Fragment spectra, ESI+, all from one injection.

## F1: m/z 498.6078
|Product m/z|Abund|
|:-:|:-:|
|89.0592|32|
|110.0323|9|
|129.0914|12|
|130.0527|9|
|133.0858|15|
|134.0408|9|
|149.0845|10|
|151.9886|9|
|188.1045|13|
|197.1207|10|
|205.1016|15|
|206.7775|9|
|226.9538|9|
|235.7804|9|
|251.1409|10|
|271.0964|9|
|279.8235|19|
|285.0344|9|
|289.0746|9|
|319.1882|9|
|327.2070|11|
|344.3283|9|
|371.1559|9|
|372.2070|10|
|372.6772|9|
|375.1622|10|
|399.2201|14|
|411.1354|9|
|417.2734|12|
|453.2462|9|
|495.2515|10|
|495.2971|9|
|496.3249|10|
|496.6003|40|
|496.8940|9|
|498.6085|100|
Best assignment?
Small ions: 129.0914 C7H13O2+, 89.0592 C4H9O2+. Possible markers: 89.0592 (polyethylene glycol unit). Observed at 3.6 min.

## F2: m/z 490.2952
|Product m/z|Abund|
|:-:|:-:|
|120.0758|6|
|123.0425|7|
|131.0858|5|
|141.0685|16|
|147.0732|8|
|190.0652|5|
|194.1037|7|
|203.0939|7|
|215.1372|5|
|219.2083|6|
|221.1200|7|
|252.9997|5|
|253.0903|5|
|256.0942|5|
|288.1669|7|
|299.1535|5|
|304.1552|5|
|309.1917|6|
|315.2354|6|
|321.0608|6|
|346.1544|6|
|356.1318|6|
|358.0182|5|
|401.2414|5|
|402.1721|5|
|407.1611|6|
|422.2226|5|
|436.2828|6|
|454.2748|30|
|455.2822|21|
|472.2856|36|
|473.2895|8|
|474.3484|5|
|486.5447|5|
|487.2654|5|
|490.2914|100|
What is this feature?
Mass differences fit H2O to 472.2856, 2 H2O to 454.2748. Small ions: 131.0858 C10H11+. Formula candidates: C23H44N3O6S+ (72% of fragment height). Observed at 3.4 min.

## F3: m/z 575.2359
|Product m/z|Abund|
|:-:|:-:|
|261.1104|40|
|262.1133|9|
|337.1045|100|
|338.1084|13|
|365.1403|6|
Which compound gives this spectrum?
Formula candidates: C30H36N2NaO8+ (92% of fragment height). Observed at 3.9 min.

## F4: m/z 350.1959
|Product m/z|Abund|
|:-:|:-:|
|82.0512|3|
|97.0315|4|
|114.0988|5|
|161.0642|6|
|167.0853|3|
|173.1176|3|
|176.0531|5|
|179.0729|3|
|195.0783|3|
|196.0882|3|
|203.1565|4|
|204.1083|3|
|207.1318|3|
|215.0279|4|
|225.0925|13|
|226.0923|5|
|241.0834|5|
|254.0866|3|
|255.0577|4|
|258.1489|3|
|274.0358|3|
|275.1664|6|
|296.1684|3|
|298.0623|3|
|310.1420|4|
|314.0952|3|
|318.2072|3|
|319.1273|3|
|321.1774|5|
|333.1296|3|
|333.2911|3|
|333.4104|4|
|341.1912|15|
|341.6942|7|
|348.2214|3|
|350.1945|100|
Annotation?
Small ions: 173.1176 C9H17O3+. Observed at 2.3 min.

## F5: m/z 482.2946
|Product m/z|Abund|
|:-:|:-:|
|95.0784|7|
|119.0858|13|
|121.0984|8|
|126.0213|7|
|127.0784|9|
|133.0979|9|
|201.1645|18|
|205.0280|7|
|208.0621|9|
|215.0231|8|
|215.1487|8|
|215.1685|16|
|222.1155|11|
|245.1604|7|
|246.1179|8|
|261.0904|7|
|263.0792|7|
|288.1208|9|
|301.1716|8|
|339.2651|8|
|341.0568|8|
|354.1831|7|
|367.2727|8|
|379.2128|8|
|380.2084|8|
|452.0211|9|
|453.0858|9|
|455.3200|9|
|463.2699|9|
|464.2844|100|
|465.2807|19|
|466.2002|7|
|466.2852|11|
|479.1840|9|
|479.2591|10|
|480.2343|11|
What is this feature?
Mass differences fit H2O to 464.2844. Small ions: 119.0858 C9H11+. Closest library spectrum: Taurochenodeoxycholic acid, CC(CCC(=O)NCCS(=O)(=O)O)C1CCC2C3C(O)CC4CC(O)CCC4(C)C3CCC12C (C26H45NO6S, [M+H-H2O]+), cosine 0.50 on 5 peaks; too weak to name it. Observed at 4.2 min.

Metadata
Sample origin: Homo sapiens
Instrument: maXis
Run details: material: feces
Title: Danone fermentation study
